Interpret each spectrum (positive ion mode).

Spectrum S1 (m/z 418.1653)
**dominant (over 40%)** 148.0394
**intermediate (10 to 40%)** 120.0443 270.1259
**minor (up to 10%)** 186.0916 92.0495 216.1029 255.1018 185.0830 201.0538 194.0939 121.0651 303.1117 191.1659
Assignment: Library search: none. Formula candidates: C22H25FNO6+, score 0.11. RT = 646 s

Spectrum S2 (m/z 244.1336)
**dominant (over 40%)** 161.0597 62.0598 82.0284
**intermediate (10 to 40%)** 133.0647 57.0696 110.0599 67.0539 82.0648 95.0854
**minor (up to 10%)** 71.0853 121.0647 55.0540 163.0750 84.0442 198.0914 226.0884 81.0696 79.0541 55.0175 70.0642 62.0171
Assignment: Ion C15H18NO2+, likely [M+H]+ of C15H17NO2; structure open. Class: Cinnamic acids and derivatives. Confidence 0.81. RT = 647 s.
Chance of each structure for C15H17NO2 [M+H]+: N-ethyl-3-(4-methoxyphenyl)-N-prop-2-ynylprop-2-enamide, C#CCN(CC)C(=O)C=Cc1ccc(OC)cc1 18%; COc1ccc(C=CC(=O)N2C=CCCC2)cc1 (in silico) 4%; none of these 78%
Peak assignments: m/z 198.0914 C13H12NO+ loss of C2H6O; m/z 163.0750 C10H11O2+ loss of C5H7N; m/z 161.0597 C10H9O2+ loss of C5H9N; m/z 133.0647 C9H9O+ loss of C6H9NO; m/z 121.0647 C8H9O+ loss of C7H9NO; m/z 110.0599 C6H8NO+ loss of C9H10O; m/z 95.0854 C7H11+ loss of C8H7NO2; m/z 84.0442 C4H6NO+ loss of C11H12O; m/z 82.0648 C5H8N+ loss of C10H10O2; m/z 82.0284 C4H4NO+ loss of C11H14O; m/z 71.0853 C5H11+ loss of C10H7NO2; m/z 67.0539 C5H7+ loss of C10H11NO2; m/z 62.0598 C2H8NO+ loss of C13H10O; m/z 57.0696 C4H9+ loss of C11H9NO2; m/z 55.0540 C4H7+ loss of C11H11NO2

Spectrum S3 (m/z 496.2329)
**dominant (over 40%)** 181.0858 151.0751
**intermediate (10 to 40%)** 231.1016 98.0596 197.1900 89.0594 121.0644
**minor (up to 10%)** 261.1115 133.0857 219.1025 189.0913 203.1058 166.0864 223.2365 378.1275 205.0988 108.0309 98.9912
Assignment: Best ion formula, uncertain: C28H34NO7+. Confidence 0.83. RT = 665 s.
Peak assignments: m/z 261.1115 C15H17O4+; m/z 231.1016 C14H15O3+; m/z 203.1058 C13H15O2+; m/z 197.1900 C13H25O+; m/z 189.0913 C12H13O2+; m/z 181.0858 C10H13O3+; m/z 166.0864 C9H12NO2+; m/z 151.0751 C9H11O2+; m/z 121.0644 C8H9O+; m/z 98.0596 C5H8NO+

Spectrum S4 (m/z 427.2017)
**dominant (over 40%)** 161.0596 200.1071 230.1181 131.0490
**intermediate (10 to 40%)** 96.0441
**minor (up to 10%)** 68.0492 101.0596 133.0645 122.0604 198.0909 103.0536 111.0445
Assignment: Best ion formula, uncertain: C27H27N2O3+. Confidence 0.58. RT = 665 s.
Peak assignments: m/z 230.1181 C14H16NO2+ loss of C13H11NO; m/z 200.1071 C13H14NO+; m/z 161.0596 C10H9O2+; m/z 133.0645 C9H9O+; m/z 131.0490 C9H7O+; m/z 122.0604 C7H8NO+; m/z 101.0596 C5H9O2+; m/z 96.0441 C5H6NO+; m/z 68.0492 C4H6N+

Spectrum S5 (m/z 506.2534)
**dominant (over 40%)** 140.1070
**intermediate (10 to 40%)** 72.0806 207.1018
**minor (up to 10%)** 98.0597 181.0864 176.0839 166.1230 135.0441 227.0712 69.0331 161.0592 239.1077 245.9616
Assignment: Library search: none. No confident formula. Fragments with one fitting formula: 166.1230 C10H16NO+, 140.1070 C8H14NO+, 98.0597 C5H8NO+, 72.0806 C4H10N+. RT = 676 s

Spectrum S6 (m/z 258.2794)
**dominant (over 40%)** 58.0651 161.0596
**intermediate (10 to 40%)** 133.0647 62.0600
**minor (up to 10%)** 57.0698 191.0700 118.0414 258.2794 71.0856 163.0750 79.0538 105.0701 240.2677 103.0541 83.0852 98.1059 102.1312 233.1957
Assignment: The ion is C16H36NO+. RT = 656 s

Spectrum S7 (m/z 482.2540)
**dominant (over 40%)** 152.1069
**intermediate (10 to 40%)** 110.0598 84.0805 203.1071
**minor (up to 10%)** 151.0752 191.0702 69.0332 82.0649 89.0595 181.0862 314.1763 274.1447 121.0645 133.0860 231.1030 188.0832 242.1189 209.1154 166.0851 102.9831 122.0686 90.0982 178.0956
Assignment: Best ion formula, uncertain: C28H36NO6+. Confidence 0.51. RT = 651 s.
Peak assignments: m/z 203.1071 C13H15O2+; m/z 191.0702 C11H11O3+; m/z 181.0862 C10H13O3+; m/z 152.1069 C9H14NO+; m/z 151.0752 C9H11O2+; m/z 121.0645 C8H9O+; m/z 110.0598 C6H8NO+; m/z 84.0805 C5H10N+; m/z 82.0649 C5H8N+; m/z 69.0332 C4H5O+

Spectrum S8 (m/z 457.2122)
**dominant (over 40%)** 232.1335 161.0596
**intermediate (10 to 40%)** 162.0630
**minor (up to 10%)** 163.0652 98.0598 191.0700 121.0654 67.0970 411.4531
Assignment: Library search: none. Formula candidates: C28H29N2O4+, score 0.64. The first would be C28H28N2O4 as [M+H]+. Assuming C28H29N2O4+: peaks explained: 232.1335 C14H18NO2+, 191.0700 C11H11O3+, 161.0596 C10H9O2+, 98.0598 C5H8NO+. RT = 650 s

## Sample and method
Source: Piper
Mass spectrometer: Orbitrap ID-X
Preparation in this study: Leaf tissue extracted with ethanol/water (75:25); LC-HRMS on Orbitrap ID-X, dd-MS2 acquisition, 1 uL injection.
Material: leaf
Extract: ethanol/water 75:25
Method: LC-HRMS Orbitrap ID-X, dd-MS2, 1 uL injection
Project: Piper Plants LC-HRMS Screening
Repository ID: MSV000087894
